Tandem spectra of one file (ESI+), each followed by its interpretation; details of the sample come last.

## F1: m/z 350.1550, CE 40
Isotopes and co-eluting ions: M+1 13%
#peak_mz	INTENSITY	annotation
84.0443	20	C4H6NO+
88.0390	23	C3H6NO2+
96.0229	4
99.1059	5
102.0549	14	C4H8NO2+
130.0499	43	C5H8NO3+
148.0602	100	C5H10NO4+
158.0447	11	C6H8NO4+
232.0767	7	C4H14N3O8+
269.0738	6
305.0973	6	C11H17N2O8+
What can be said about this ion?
Likely formula C13H20N2O8 ([M+NH4]+, ion C13H24N3O8+). Estimated probability 0.85. Retention time: 10.7 min.

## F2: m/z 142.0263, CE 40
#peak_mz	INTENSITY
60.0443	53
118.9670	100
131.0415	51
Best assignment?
Ion formula probably C2H9NO4P+. Retention time: 10.7 min.

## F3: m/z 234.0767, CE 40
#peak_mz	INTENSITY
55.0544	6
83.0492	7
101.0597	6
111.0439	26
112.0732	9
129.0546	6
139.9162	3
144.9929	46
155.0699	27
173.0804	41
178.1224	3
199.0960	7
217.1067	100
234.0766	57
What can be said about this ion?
Ion formula probably C7H17NNaO4S+. The spectrum may be mixed. Retention time: 10.7 min.

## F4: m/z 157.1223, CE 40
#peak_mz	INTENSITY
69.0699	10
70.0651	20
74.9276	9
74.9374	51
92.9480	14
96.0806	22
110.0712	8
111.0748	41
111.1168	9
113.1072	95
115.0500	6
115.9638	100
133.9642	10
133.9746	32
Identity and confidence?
Fragments with one fitting formula: 113.1072 C6H13N2+, 111.1168 C8H15+, 96.0806 C6H10N+, 69.0699 C5H9+. Formula: undetermined. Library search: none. The spectrum may be mixed. Retention time: 10.7 min.

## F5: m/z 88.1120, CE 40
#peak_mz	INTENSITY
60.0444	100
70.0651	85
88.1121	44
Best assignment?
Ion formula probably C5H14N+. This scan alone may not settle the call. The spectrum may be mixed. Retention time: 10.7 min.

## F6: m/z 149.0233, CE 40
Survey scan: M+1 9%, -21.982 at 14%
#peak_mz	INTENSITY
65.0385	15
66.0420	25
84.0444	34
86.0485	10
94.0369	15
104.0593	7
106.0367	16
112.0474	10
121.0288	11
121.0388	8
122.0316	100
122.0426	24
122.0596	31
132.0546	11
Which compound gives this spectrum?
Ion formula probably C8H5O3+. May be an in-source fragment. Much of the strong signal is not assigned to this ion. Retention time: 10.7 min.

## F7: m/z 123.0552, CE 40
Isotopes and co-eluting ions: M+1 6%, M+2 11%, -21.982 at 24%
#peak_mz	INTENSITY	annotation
67.0542	2	C5H7+
78.0338	1	C5H4N+
79.0540	1
80.0494	15	C5H6N+
81.0699	10
82.0137	1
95.0858	2
96.0444	3	C5H6NO+
100.0242	3
105.0739	1
106.0292	2	C6H4NO+
115.1187	1
123.0551	100	C6H7N2O+ precursor
Best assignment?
[M+H]+ of C6H6N2O; best candidate, uncertain: Nicotinamide, NC(=O)c1cccnc1. Likely class: Pyridines and derivatives. Estimated probability 0.62. Retention time: 10.7 min.
Possible structures for C6H6N2O [M+H]+ (probability): Nicotinamide, NC(=O)c1cccnc1: 0.62; other: 0.38

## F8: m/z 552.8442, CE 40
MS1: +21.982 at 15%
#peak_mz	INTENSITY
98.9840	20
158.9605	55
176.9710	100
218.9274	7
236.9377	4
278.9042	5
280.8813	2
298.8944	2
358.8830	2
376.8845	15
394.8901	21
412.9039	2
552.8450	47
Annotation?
Reads as inorganic or metal-containing ion. Estimated probability 0.80. Retention time: 10.8 min.

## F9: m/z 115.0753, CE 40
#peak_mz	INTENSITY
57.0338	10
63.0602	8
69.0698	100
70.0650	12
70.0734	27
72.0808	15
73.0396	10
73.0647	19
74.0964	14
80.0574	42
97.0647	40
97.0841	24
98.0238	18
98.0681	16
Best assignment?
Precursor loses H2O to 97.0647, CH2O2 to 69.0698. Fragments with one fitting formula: 97.0647 C6H9O+, 73.0647 C4H9O+, 73.0396 C2H5N2O+, 70.0650 C4H8N+, 69.0698 C5H9+, 57.0338 C3H5O+. Formula: undetermined. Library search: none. The spectrum may be mixed. Retention time: 10.8 min.

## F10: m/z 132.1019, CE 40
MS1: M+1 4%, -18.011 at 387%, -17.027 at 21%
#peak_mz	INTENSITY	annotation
68.0495	1
70.0651	9	C4H8N+
72.0805	1
84.0443	2
84.0807	2
86.0965	2	C5H12N+
87.0552	1
88.0756	10	C4H10NO+
90.0548	47	C3H8NO2+
114.0663	1
114.0912	22	C6H12NO+
132.1017	100	C6H14NO2+ precursor
Identity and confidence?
[M+H]+ of C6H13NO2; a weak lead is 4-(2-Hydroxyethyl)morpholine, OCCN1CCOCC1 or something close to it. Estimated probability 0.51. Retention time: 10.8 min.
Possible structures for C6H13NO2 [M+H]+ (probability): 4-(2-Hydroxyethyl)morpholine, OCCN1CCOCC1: 0.51; other: 0.49

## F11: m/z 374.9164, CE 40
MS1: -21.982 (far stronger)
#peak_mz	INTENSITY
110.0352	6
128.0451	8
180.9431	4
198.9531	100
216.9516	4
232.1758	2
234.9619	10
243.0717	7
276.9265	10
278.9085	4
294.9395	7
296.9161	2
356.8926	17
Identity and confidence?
Reads as inorganic or metal-containing ion. Estimated probability 0.80. Retention time: 10.8 min.

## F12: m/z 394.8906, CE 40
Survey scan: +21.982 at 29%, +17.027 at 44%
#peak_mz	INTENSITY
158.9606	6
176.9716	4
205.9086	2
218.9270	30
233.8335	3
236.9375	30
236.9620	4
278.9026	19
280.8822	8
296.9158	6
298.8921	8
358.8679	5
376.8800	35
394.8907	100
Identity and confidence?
Reads as inorganic or metal-containing ion. Estimated probability 0.80. Retention time: 10.8 min.

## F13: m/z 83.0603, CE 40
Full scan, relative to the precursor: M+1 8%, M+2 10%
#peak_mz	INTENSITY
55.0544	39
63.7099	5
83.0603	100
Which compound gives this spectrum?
The ion is C4H7N2+. May be an in-source fragment. Retention time: 10.8 min.

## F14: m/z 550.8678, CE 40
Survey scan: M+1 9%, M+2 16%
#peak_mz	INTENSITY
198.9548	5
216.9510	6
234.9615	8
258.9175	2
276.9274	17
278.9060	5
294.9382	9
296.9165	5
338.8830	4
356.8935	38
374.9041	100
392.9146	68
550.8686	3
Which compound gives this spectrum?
Reads as inorganic or metal-containing ion. Estimated probability 0.80. Retention time: 10.8 min.

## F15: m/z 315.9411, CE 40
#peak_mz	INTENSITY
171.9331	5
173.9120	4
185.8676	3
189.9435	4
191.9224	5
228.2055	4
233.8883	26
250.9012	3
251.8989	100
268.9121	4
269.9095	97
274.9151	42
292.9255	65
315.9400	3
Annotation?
Reads as inorganic or metal-containing ion. Estimated probability 0.80. Retention time: 10.8 min.

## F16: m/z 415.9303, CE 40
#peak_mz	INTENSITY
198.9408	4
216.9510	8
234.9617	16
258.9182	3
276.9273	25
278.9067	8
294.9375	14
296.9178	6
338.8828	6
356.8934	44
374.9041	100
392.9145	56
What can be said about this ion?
Reads as inorganic or metal-containing ion. Estimated probability 0.80. Retention time: 10.8 min.

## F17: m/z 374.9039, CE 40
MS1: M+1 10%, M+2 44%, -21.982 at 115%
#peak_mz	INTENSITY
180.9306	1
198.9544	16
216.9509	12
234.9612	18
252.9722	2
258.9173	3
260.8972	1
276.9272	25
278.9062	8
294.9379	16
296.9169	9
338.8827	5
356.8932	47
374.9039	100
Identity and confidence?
Reads as inorganic or metal-containing ion. Estimated probability 0.80. Retention time: 10.8 min.

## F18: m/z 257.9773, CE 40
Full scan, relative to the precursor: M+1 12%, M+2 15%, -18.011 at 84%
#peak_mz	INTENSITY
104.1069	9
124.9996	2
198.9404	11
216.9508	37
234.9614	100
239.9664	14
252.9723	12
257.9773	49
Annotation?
Reads as inorganic or metal-containing ion. Estimated probability 0.80. Retention time: 10.8 min.

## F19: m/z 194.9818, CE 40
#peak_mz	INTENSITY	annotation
72.0807	2
89.0596	3
98.9841	32	H4O4P+
136.0388	6
158.9606	62	CH5O5P2+
159.9641	51
176.9711	88	CH7O6P2+
177.9746	100
Best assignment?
The ion is CH9O7P2+. This ion alone may not settle the call. Estimated probability 0.95. The spectrum may be mixed. Retention time: 10.8 min.

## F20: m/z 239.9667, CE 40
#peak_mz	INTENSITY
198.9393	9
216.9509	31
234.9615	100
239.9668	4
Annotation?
Reads as inorganic or metal-containing ion. Estimated probability 0.80. Retention time: 10.8 min.

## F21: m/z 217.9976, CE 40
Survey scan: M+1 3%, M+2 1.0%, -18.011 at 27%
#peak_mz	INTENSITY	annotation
98.9841	22
158.9606	77	CH5O5P2+
176.9711	100	CH7O6P2+
Best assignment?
Ion formula probably C3H10NO6P2+. Likely class: Organic phosphonic acids and derivatives. Estimated probability 0.68. Retention time: 10.8 min.

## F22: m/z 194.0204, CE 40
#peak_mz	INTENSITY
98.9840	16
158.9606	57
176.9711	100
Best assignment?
Reads as inorganic or metal-containing ion. Estimated probability 0.80. The spectrum may be mixed. Retention time: 10.8 min.

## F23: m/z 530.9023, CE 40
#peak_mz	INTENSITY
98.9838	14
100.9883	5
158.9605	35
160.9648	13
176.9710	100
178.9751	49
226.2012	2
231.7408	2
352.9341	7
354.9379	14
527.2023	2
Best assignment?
Reads as inorganic or metal-containing ion. Estimated probability 0.80. Retention time: 10.8 min.

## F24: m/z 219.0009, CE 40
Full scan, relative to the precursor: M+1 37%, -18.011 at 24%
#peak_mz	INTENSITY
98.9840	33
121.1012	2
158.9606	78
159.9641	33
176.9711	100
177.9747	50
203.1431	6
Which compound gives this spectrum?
Reads as inorganic or metal-containing ion. Estimated probability 0.80. Retention time: 10.8 min.

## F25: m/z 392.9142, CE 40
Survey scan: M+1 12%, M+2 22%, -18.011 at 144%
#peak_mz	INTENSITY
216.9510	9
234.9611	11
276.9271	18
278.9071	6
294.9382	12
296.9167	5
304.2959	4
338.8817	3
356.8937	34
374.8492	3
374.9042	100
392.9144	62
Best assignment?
Reads as inorganic or metal-containing ion. Estimated probability 0.80. Retention time: 10.8 min.

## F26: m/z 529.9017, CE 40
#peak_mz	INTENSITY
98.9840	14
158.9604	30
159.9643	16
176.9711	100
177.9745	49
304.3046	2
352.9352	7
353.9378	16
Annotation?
Reads as inorganic or metal-containing ion. Estimated probability 0.80. Retention time: 10.8 min.

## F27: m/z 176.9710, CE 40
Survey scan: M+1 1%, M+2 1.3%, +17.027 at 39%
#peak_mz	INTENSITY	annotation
97.0050	2
98.9841	29
158.9606	100	CH5O5P2+
176.9711	43	CH7O6P2+ precursor
Best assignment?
[M+H]+ of CH6O6P2; best candidate, uncertain: Medronic acid, O=P(O)(O)CP(=O)(O)O. Likely class: Organic phosphonic acids and derivatives. Estimated probability 0.51. Retention time: 10.8 min.
Possible structures for CH6O6P2 [M+H]+ (probability): Medronic acid, O=P(O)(O)CP(=O)(O)O: 0.51; other: 0.49

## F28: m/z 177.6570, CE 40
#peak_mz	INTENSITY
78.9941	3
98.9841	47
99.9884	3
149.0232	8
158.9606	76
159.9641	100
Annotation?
Reads as inorganic or metal-containing ion. Estimated probability 0.80. The spectrum may be mixed. Retention time: 10.8 min.

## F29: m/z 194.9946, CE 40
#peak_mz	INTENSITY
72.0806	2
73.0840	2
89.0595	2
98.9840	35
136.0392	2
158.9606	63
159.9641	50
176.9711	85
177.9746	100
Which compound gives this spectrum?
Reads as inorganic or metal-containing ion. Estimated probability 0.80. The spectrum may be mixed. Retention time: 10.8 min.

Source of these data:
MS platform: Thermo Q Exactive HF-X Orbitrap
Method: data-dependent MS/MS, positive mode
Run type: pooled QC
Sample: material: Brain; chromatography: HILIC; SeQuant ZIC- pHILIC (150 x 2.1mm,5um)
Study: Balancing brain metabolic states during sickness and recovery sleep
